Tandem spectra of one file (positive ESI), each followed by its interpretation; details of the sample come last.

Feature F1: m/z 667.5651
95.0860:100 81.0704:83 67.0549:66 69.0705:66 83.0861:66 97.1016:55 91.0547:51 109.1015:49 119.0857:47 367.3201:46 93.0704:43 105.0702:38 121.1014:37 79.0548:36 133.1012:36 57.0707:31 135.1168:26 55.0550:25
Best ion formula, uncertain: C44H75O4+. tR 23.8 min.
Assigned peaks: m/z 55.0550 C4H7+; m/z 57.0707 C4H9+; m/z 67.0549 C5H7+; m/z 69.0705 C5H9+; m/z 79.0548 C6H7+; m/z 81.0704 C6H9+; m/z 83.0861 C6H11+; m/z 91.0547 C7H7+; m/z 93.0704 C7H9+; m/z 95.0860 C7H11+; m/z 97.1016 C7H13+; m/z 105.0702 C8H9+; m/z 109.1015 C8H13+; m/z 119.0857 C9H11+; m/z 133.1012 C10H13+; m/z 135.1168 C10H15+

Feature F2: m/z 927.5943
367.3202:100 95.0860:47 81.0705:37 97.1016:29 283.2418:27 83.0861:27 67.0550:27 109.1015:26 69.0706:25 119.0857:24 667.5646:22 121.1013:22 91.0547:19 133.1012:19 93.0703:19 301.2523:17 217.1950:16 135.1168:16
By mass alone: 135.1168 C10H15+, 133.1012 C10H13+, 119.0857 C9H11+, 109.1015 C8H13+, 97.1016 C7H13+, 95.0860 C7H11+, 93.0703 C7H9+, 91.0547 C7H7+, 83.0861 C6H11+, 81.0705 C6H9+, 69.0706 C5H9+. No formula scored well. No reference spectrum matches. tR 23.8 min.

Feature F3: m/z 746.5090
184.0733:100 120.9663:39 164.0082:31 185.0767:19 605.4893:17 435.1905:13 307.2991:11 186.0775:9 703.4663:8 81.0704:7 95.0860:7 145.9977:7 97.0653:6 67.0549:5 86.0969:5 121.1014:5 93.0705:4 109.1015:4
Best ion formula, uncertain: C41H74NNaO7P+. tR 24.0 min.
Assigned peaks: m/z 67.0549 C5H7+; m/z 81.0704 C6H9+; m/z 86.0969 C5H12N+; m/z 93.0705 C7H9+; m/z 95.0860 C7H11+; m/z 97.0653 C6H9O+; m/z 109.1015 C8H13+; m/z 145.9977 C2H6NNaO3P+; m/z 164.0082 C2H8NNaO4P+; m/z 435.1905 C21H33NaO6P+

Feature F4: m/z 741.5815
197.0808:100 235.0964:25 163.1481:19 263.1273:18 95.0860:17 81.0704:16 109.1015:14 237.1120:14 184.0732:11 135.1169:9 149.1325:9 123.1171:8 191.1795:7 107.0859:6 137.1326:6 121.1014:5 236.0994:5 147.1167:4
By mass alone: 163.1481 C12H19+, 149.1325 C11H17+, 137.1326 C10H17+, 135.1169 C10H15+, 123.1171 C9H15+, 109.1015 C8H13+, 107.0859 C8H11+, 95.0860 C7H11+, 81.0704 C6H9+. No formula scored well. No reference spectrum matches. tR 24.0 min.

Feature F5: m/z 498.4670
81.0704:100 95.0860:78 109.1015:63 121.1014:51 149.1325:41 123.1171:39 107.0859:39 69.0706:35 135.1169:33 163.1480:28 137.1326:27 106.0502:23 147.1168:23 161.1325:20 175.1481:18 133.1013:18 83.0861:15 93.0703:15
Best ion formula, uncertain: C34H60NO+. tR 24.1 min.
Assigned peaks: m/z 69.0706 C5H9+; m/z 81.0704 C6H9+; m/z 83.0861 C6H11+; m/z 93.0703 C7H9+; m/z 95.0860 C7H11+; m/z 107.0859 C8H11+; m/z 109.1015 C8H13+; m/z 123.1171 C9H15+; m/z 133.1013 C10H13+; m/z 135.1169 C10H15+; m/z 137.1326 C10H17+; m/z 147.1168 C11H15+; m/z 149.1325 C11H17+; m/z 161.1325 C12H17+; m/z 163.1480 C12H19+; m/z 175.1481 C13H19+

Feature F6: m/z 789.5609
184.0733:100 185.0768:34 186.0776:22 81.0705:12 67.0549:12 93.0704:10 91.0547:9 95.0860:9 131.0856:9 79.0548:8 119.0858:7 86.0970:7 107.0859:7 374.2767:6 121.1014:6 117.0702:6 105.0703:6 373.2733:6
By mass alone: 131.0856 C10H11+, 119.0858 C9H11+, 117.0702 C9H9+, 107.0859 C8H11+, 105.0703 C8H9+, 95.0860 C7H11+, 93.0704 C7H9+, 91.0547 C7H7+, 86.0970 C5H12N+, 81.0705 C6H9+, 79.0548 C6H7+, 67.0549 C5H7+. No formula scored well. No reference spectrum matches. tR 24.2 min.

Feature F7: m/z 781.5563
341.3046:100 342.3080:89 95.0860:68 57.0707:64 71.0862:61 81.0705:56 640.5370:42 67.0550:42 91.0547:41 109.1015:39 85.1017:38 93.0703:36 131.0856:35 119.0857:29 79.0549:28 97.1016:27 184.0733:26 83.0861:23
By mass alone: 131.0856 C10H11+, 119.0857 C9H11+, 109.1015 C8H13+, 97.1016 C7H13+, 95.0860 C7H11+, 93.0703 C7H9+, 91.0547 C7H7+, 85.1017 C6H13+, 83.0861 C6H11+, 81.0705 C6H9+, 79.0549 C6H7+, 71.0862 C5H11+. No formula scored well. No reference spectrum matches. tR 24.2 min.

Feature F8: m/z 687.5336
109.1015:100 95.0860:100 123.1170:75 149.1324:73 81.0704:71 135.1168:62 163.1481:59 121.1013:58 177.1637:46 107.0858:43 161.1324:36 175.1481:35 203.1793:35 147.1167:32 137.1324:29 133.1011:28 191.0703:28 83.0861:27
Formula candidates: C46H71O4+, score 0.64. Top candidate: [M+H]+ of C46H70O4. Assuming C46H71O4+: fragment formulas: 203.1793 C15H23+, 191.0703 C11H11O3+, 177.1637 C13H21+, 175.1481 C13H19+, 163.1481 C12H19+, 161.1324 C12H17+, 149.1324 C11H17+, 147.1167 C11H15+, 137.1324 C10H17+, 135.1168 C10H15+, 133.1011 C10H13+, 123.1170 C9H15+, 109.1015 C8H13+, 107.0858 C8H11+, 95.0860 C7H11+, 83.0861 C6H11+, 81.0704 C6H9+. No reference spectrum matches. tR 24.4 min.

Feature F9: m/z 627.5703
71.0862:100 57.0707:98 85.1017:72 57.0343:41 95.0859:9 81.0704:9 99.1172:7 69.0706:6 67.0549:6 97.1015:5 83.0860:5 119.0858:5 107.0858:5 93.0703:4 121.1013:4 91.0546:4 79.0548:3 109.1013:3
Best ion formula, uncertain: C42H75O3+. Class: Glycerolipids. tR 24.4 min.
Assigned peaks: m/z 57.0343 C3H5O+; m/z 57.0707 C4H9+; m/z 67.0549 C5H7+; m/z 69.0706 C5H9+; m/z 71.0862 C5H11+; m/z 81.0704 C6H9+; m/z 83.0860 C6H11+; m/z 85.1017 C6H13+; m/z 93.0703 C7H9+; m/z 95.0859 C7H11+; m/z 97.1015 C7H13+; m/z 99.1172 C7H15+; m/z 107.0858 C8H11+; m/z 119.0858 C9H11+

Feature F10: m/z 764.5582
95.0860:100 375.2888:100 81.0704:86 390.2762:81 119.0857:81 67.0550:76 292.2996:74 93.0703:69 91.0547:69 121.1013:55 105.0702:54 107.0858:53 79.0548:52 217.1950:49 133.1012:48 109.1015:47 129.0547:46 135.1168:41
Best ion formula, uncertain: C44H79NO7P+. tR 24.4 min.
Assigned peaks: m/z 67.0550 C5H7+; m/z 79.0548 C6H7+; m/z 81.0704 C6H9+; m/z 91.0547 C7H7+; m/z 93.0703 C7H9+; m/z 95.0860 C7H11+; m/z 105.0702 C8H9+; m/z 107.0858 C8H11+; m/z 109.1015 C8H13+; m/z 119.0857 C9H11+; m/z 129.0547 C6H9O3+; m/z 133.1012 C10H13+; m/z 135.1168 C10H15+; m/z 217.1950 C16H25+; m/z 390.2762 C24H38O4+•

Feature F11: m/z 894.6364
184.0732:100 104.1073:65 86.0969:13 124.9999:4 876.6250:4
Tentatively the lipid LPC 46:11 (C54H88NO7P, [M+H]+). tR 24.4 min.
Assigned peaks: m/z 86.0969 C5H12N+; m/z 104.1073 C5H14NO+; m/z 124.9999 C2H6O4P+; m/z 184.0732 C5H15NO4P+

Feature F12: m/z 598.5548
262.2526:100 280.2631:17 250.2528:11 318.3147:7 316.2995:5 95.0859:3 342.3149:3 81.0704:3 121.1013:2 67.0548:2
Best ion formula, uncertain: C40H72NO2+. tR 24.5 min.

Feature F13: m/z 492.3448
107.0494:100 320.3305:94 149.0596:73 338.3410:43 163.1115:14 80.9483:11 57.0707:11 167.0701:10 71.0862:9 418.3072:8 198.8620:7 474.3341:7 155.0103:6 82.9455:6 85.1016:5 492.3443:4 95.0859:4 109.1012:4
Best ion formula, uncertain: C25H51NO6P+. tR 24.5 min.
Assigned peaks: m/z 57.0707 C4H9+; m/z 71.0862 C5H11+; m/z 85.1016 C6H13+; m/z 95.0859 C7H11+; m/z 107.0494 C7H7O+; m/z 109.1012 C8H13+; m/z 149.0596 C9H9O2+; m/z 155.0103 C3H8O5P+; m/z 163.1115 C11H15O+; m/z 167.0701 C9H11O3+; m/z 474.3341 C25H49NO5P+ loss of H2O; m/z 492.3443 C25H51NO6P+ precursor

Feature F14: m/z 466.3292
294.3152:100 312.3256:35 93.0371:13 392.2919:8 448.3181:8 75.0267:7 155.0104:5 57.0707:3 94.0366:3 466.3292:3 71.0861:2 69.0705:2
Composition C23H49NO6P+; not identified further. tR 24.5 min.

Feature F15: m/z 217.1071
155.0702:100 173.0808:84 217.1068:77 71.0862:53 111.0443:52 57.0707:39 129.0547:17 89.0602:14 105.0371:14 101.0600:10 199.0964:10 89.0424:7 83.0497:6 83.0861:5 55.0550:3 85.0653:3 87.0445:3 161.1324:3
Composition C10H17O5+; not identified further. This scan alone may not settle the call. tR 24.5 min.
Assigned peaks: m/z 57.0707 C4H9+; m/z 71.0862 C5H11+; m/z 83.0497 C5H7O+; m/z 83.0861 C6H11+; m/z 89.0602 C4H9O2+; m/z 101.0600 C5H9O2+; m/z 111.0443 C6H7O2+; m/z 129.0547 C6H9O3+ loss of C4H8O2; m/z 155.0702 C8H11O3+ loss of C2H6O2; m/z 173.0808 C8H13O4+ loss of C2H4O; m/z 199.0964 C10H15O4+ loss of H2O; m/z 217.1068 C10H17O5+ precursor

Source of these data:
Organism listed for the study: Bathymodiolus antarcticus|1684310
MS platform: Q Exactive
Preparation in this study: Gill filament tissue extracts analysed by UPLC-MS/MS on a Q Exactive.
Material: gill filament
Study: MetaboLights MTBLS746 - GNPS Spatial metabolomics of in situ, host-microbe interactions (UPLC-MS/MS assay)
Keywords: GNPS Metabolomics MetaboLights
Repository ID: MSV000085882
